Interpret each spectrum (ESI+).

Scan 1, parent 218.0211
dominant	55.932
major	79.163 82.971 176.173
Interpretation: Likely inorganic or metal-containing ion. A better scan would help confirm this. (p = 0.78). RT = 25 s Collision energy 20.

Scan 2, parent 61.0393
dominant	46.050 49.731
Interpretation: Composition CH5N2O+; not identified further. A better scan would help confirm this. RT = 25 s Collision energy 20.

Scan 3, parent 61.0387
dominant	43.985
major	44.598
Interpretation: Composition CH5N2O+; not identified further. A better scan would help confirm this. Much of the strong signal is not assigned to this ion. RT = 27 s Collision energy 20.

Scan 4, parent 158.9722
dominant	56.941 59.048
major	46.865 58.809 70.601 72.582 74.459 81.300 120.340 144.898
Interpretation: Likely inorganic or metal-containing ion. A better scan would help confirm this. (p = 0.78). RT = 27 s Collision energy 20.

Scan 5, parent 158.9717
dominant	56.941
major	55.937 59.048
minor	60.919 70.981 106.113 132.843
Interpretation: Likely inorganic or metal-containing ion. A better scan would help confirm this. (p = 0.78). RT = 28 s Collision energy 20.

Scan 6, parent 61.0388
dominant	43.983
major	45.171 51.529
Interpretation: Composition CH5N2O+; not identified further. A better scan would help confirm this. Much of the strong signal is not assigned to this ion. RT = 29 s Collision energy 20.

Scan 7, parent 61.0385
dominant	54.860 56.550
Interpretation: Composition CH5N2O+; not identified further. A better scan would help confirm this. Much of the strong signal is not assigned to this ion. RT = 30 s Collision energy 20.

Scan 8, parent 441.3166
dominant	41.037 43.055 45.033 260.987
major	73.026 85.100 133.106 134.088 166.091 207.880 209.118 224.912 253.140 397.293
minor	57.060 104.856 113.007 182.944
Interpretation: Small ions: 85.100 C6H13+, 45.033 C2H5O+, 43.055 C3H7+, 41.037 C3H5+. RT = 33 s Collision energy 20.

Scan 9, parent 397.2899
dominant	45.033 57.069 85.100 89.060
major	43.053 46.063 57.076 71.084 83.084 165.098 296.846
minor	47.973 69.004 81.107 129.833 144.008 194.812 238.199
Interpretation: Small ions: 89.060 C4H9O2+, 85.100 C6H13+, 83.084 C6H11+, 71.084 C5H11+, 57.069 C4H9+, 46.063 C2H8N+, 45.033 C2H5O+, 43.053 C3H7+. RT = 34 s Collision energy 20.

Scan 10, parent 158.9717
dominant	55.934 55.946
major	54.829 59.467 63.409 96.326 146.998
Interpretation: Likely inorganic or metal-containing ion. A better scan would help confirm this. (p = 0.78). RT = 34 s Collision energy 20.

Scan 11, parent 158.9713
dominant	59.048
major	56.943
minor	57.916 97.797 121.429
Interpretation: Likely inorganic or metal-containing ion. A better scan would help confirm this. (p = 0.78). RT = 34 s Collision energy 20.

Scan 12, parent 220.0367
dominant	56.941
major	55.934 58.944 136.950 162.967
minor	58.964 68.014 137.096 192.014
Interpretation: Likely inorganic or metal-containing ion. (p = 0.65). RT = 35 s Collision energy 20.

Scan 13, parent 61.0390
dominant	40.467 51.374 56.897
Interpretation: Best ion formula, uncertain: CH5N2O+. A better scan would help confirm this. Much of the strong signal is not assigned to this ion. RT = 36 s Collision energy 20.

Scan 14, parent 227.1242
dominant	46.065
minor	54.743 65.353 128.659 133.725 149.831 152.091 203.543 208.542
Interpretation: Best ion formula, uncertain: C12H19O4+. A better scan would help confirm this. Much of the strong signal is not assigned to this ion. RT = 36 s Collision energy 20.

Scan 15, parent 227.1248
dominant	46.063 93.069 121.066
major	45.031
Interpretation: Best ion formula, uncertain: C12H19O4+. A better scan would help confirm this. (p = 0.77). RT = 37 s Collision energy 20.
Peaks:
m/z 45.031 C2H5O+
m/z 93.069 C7H9+
m/z 121.066 C8H9O+

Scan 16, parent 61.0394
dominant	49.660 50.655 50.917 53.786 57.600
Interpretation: Best ion formula, uncertain: CH5N2O+. A better scan would help confirm this. Much of the strong signal is not assigned to this ion. RT = 38 s Collision energy 20.

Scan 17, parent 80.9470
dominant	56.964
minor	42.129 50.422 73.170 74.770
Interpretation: Likely inorganic or metal-containing ion. A better scan would help confirm this. (p = 0.78). RT = 58 s Collision energy 20.

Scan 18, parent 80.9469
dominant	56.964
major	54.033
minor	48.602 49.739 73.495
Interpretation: Likely inorganic or metal-containing ion. A better scan would help confirm this. (p = 0.78). RT = 60 s Collision energy 20.

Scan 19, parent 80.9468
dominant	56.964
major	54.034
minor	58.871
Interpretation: Likely inorganic or metal-containing ion. A better scan would help confirm this. (p = 0.78). RT = 60 s Collision energy 20.

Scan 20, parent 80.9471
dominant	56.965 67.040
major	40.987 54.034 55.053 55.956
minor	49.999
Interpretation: Likely inorganic or metal-containing ion. A better scan would help confirm this. (p = 0.78). RT = 61 s Collision energy 20.

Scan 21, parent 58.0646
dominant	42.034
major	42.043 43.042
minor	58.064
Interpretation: Best ion formula, uncertain: C3H8N+. May be an in-source fragment. (p = 0.80). RT = 66 s Collision energy 20.
Peaks:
m/z 42.034 C2H4N+
m/z 58.064 precursor

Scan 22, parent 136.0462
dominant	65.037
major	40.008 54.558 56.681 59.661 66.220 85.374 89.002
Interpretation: Composition C4H7N3NaO+; not identified further. This ion alone may not settle the call. Much of the strong signal is not assigned to this ion. RT = 66 s Collision energy 20.

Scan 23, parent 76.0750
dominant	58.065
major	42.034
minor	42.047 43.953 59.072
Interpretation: Likely Trimethylamine N-oxide, C[N+](C)(C)[O-] (C3H9NO, [M+H]+). Likely class: Organonitrogen compounds. (p = 0.86). RT = 66 s Collision energy 20.
Candidates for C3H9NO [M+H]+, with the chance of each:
Trimethylamine N-oxide, C[N+](C)(C)[O-] (0.86)
not listed (0.14)
Peaks:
m/z 42.034 C2H4N+
m/z 58.065 C3H8N+

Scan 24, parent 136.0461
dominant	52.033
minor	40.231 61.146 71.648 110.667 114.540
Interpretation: Composition C4H7N3NaO+; not identified further. This ion alone may not settle the call. Much of the strong signal is not assigned to this ion. RT = 67 s Collision energy 20.

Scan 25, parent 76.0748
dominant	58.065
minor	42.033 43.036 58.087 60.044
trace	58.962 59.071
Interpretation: Likely Trimethylamine N-oxide, C[N+](C)(C)[O-] (C3H9NO, [M+H]+). (p = 0.83). RT = 67 s Collision energy 20.
Candidates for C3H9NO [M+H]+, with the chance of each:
Trimethylamine N-oxide, C[N+](C)(C)[O-] (0.83)
not listed (0.17)
Peaks:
m/z 42.033 C2H4N+
m/z 58.065 C3H8N+
m/z 60.044 C2H6NO+

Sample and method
Source: Homo sapiens
Instrument: Bruker TIMS tof MS
Study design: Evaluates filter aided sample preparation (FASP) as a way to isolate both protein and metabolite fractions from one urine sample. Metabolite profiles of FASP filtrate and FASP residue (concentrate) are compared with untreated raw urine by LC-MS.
Sample: extract: FASP filtrate; material: urine; chromatography: Reversed phase; Bruker Intensity Solo 1.8 C18-2 (2.1 × 100 mm 1.8 μm 90 Å); sample source: Urine; factor: Metabolite peak Area
Study: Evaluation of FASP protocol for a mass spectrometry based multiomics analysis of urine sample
